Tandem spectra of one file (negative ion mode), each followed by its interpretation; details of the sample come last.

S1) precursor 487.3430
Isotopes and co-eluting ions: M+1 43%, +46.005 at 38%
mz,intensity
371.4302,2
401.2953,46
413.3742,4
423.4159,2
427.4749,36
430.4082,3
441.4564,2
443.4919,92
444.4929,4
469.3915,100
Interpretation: Best ion formula, uncertain: C30H47O5-. Some main peaks are unassigned, so the spectrum may be mixed. It comes off at 87.4 min. CE 35.

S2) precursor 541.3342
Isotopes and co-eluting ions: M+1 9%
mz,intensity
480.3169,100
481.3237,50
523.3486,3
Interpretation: Best ion formula, uncertain: C25H51NO9P-. The selected precursor is its M+1 isotope peak. It comes off at 87.5 min. CE 35.

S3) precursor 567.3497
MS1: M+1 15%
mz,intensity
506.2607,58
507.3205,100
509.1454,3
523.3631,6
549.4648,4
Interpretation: Best ion formula, uncertain: C27H53NO9P-. The selected precursor is its M+1 isotope peak. It comes off at 87.7 min. CE 35.

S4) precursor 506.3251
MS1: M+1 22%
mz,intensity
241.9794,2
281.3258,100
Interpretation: Best ion formula, uncertain: C25H49NO7P-. Another ion of the same compound would help confirm this. It comes off at 87.9 min. CE 35.

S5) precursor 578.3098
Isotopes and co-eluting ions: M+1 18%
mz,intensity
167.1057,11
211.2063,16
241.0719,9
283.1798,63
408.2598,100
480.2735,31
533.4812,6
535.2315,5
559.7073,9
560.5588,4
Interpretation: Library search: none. Formula candidates: C27H49NO10P- (score 0.83, explains 53%). Top candidate: [M-H]- of C27H50NO10P. If C27H49NO10P-: fragment formulas: 480.2735 C22H43NO8P-, 241.0719 C11H13O6-, 211.2063 C14H27O-. It comes off at 88.0 min. CE 35.

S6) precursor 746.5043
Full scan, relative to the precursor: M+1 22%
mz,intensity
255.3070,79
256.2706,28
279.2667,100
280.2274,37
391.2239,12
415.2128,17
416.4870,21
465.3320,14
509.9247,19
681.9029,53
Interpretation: Best ion formula, uncertain: C40H74O10P-. The selected precursor is its M+1 isotope peak. It comes off at 88.2 min. CE 35.

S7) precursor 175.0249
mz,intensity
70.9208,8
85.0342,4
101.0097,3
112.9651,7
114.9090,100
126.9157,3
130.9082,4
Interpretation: Best ion formula, uncertain: C6H7O6-. Some main peaks are unassigned, so the spectrum may be mixed. It comes off at 88.6 min. CE 35.

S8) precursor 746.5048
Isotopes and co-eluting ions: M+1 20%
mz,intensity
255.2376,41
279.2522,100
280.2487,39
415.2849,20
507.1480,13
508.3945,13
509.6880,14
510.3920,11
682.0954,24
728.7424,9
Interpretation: Best ion formula, uncertain: C40H74O10P-. The selected precursor is its M+1 isotope peak. It comes off at 89.0 min. CE 35.

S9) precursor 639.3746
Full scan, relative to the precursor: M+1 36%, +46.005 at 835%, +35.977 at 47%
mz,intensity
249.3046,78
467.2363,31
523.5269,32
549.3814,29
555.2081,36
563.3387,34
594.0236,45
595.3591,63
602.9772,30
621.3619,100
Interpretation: Best ion formula, uncertain: C34H55O11-. Some main peaks are unassigned, so the spectrum may be mixed. It comes off at 89.4 min. CE 35.

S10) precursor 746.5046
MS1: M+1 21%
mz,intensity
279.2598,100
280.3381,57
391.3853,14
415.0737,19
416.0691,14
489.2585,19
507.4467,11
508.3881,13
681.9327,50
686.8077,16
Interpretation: Best ion formula, uncertain: C40H74O10P-. The selected precursor is its M+1 isotope peak. It comes off at 89.6 min. CE 35.

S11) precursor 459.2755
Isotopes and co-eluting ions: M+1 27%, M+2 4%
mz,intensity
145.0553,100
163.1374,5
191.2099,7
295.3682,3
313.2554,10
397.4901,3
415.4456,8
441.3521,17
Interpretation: Best ion formula, uncertain: C27H39O6-. A better scan would help confirm this. Some main peaks are unassigned, so the spectrum may be mixed. It comes off at 89.9 min. CE 35.

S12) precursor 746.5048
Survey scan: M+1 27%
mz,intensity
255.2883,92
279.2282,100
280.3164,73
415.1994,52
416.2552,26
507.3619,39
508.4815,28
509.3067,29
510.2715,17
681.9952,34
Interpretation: Best ion formula, uncertain: C40H74O10P-. The selected precursor is its M+1 isotope peak. It comes off at 90.1 min. CE 35.

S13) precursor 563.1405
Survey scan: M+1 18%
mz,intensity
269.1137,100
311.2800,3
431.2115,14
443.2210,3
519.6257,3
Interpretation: Composition C26H27O14-; not identified further. A better scan would help confirm this. Some main peaks are unassigned, so the spectrum may be mixed. It comes off at 90.1 min. CE 35.

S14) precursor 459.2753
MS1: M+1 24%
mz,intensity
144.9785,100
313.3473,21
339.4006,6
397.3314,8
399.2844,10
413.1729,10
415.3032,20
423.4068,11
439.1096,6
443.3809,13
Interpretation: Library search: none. Formula candidates: C27H39O6- (score 0.22, explains 17%). It comes off at 90.8 min. CE 35.

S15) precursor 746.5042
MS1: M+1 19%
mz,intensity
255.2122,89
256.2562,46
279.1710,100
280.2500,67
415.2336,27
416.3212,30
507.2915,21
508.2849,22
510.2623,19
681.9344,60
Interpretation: Best ion formula, uncertain: C40H74O10P-. The selected precursor is its M+1 isotope peak. It comes off at 91.6 min. CE 35.

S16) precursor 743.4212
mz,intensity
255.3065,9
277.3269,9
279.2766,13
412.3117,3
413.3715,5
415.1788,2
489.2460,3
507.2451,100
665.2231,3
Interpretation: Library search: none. No formula scored well. The spectrum may be mixed. It comes off at 91.6 min. CE 35.

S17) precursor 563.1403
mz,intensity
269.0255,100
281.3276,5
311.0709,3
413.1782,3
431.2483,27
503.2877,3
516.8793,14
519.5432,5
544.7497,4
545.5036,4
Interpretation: Best ion formula, uncertain: C26H27O14-. (p = 0.89) The spectrum may be mixed. It comes off at 92.7 min. CE 35.

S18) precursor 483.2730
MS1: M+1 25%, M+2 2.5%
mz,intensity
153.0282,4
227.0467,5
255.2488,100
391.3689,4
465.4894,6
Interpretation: Best ion formula, uncertain: C22H44O9P-. A better scan would help confirm this. Some main peaks are unassigned, so the spectrum may be mixed. It comes off at 92.8 min. CE 35.

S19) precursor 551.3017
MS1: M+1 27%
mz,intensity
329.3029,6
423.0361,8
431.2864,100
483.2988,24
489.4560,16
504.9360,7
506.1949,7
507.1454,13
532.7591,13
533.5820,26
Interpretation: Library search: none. Formula candidates: C27H44N4O6P- (score 0.26, explains 35%). It comes off at 92.8 min. CE 35.

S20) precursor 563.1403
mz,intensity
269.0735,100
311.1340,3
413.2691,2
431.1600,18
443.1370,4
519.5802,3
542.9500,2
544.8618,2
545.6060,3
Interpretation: Composition C26H27O14-; not identified further. A better scan would help confirm this. Some main peaks are unassigned, so the spectrum may be mixed. The spectrum may be mixed. It comes off at 93.0 min. CE 35.

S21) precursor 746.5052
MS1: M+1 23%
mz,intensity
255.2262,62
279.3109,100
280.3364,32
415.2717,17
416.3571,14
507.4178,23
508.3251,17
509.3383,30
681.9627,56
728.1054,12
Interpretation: Best ion formula, uncertain: C40H74O10P-. The selected precursor is its M+1 isotope peak. It comes off at 93.4 min. CE 35.

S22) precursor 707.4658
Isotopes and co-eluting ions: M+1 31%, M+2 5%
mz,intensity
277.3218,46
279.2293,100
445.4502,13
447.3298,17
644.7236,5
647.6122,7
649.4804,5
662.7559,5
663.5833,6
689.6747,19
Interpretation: Best ion formula, uncertain: C40H68O8P-. Some main peaks are unassigned, so the spectrum may be mixed. It comes off at 95.4 min. CE 35.

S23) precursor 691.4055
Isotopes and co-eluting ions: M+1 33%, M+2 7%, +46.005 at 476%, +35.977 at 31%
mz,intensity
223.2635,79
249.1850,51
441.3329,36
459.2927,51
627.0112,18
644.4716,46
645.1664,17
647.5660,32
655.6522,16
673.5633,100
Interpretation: Best ion formula, uncertain: C38H59O11-. A better scan would help confirm this. Some main peaks are unassigned, so the spectrum may be mixed. It comes off at 96.2 min. CE 35.

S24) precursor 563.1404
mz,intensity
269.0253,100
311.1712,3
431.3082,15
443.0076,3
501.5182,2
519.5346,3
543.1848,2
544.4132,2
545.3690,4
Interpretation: Best ion formula, uncertain: C26H27O14-. A better scan would help confirm this. (p = 0.90) The spectrum may be mixed. It comes off at 96.4 min. CE 35.

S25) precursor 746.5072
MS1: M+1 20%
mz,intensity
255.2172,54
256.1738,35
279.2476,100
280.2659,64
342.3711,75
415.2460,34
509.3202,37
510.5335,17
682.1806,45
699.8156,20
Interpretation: Best ion formula, uncertain: C40H74O10P-. The selected precursor is its M+1 isotope peak. It comes off at 96.4 min. CE 35.

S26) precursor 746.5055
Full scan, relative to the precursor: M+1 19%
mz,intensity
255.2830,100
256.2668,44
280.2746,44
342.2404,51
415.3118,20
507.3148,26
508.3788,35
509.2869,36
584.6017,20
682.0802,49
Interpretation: Best ion formula, uncertain: C40H74O10P-. The selected precursor is its M+1 isotope peak. It comes off at 97.0 min. CE 35.

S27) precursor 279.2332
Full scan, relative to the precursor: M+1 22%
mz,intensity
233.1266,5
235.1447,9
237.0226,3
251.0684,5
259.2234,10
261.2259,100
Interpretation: Best ion formula, uncertain: C18H31O2-. It comes off at 97.7 min. CE 35.

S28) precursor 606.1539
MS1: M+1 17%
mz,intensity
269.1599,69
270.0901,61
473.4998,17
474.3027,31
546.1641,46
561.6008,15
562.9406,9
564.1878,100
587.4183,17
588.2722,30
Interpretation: Best ion formula, uncertain: C28H29O15-. The selected precursor is its M+1 isotope peak. It comes off at 98.3 min. CE 35.

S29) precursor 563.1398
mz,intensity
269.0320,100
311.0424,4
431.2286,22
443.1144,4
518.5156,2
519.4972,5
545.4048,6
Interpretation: Best ion formula, uncertain: C26H27O14-. A better scan would help confirm this. The spectrum may be mixed. It comes off at 98.5 min. CE 35.

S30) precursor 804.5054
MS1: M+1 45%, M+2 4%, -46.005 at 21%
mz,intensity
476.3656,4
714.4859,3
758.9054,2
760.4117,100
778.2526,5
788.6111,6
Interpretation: Best ion formula, uncertain: C41H75NO12P-. Another ion of the same compound would help confirm this. Some main peaks are unassigned, so the spectrum may be mixed. It comes off at 99.4 min. CE 35.

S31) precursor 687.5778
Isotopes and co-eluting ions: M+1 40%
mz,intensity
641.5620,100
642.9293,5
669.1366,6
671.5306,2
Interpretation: Reads as inorganic or metal-containing ion. (p = 0.65). It comes off at 99.5 min. CE 35.

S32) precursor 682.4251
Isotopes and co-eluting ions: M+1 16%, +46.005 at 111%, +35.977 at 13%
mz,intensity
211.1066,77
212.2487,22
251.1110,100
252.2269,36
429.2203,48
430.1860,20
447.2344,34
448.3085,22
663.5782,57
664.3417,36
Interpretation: Best ion formula, uncertain: C37H61O11-. The selected precursor is its M+1 isotope peak. It comes off at 99.8 min. CE 35.

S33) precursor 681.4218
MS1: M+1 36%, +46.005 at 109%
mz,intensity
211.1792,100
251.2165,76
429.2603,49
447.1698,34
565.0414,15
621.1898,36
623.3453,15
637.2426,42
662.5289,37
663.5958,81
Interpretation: Best ion formula, uncertain: C37H61O11-. A better scan would help confirm this. Some main peaks are unassigned, so the spectrum may be mixed. It comes off at 99.9 min. CE 35.

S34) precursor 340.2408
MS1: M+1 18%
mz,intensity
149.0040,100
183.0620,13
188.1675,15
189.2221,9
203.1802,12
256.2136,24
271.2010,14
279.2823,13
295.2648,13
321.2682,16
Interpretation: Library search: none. Formula candidates: C19H35NO2P- (score 0.10, explains 29%). It comes off at 100.3 min. CE 35.

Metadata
Listed for the study as a whole: Petroselinum crispum, blank sample
Mass spectrometer: LTQ-FT (Thermo Fisher Scientific)
Sample: cultivar: Paramount; tissue: shoot; treatment: greenhouse grown; organism: Petroselinum crispum
Project: LC-MS analysis of parsley
Repository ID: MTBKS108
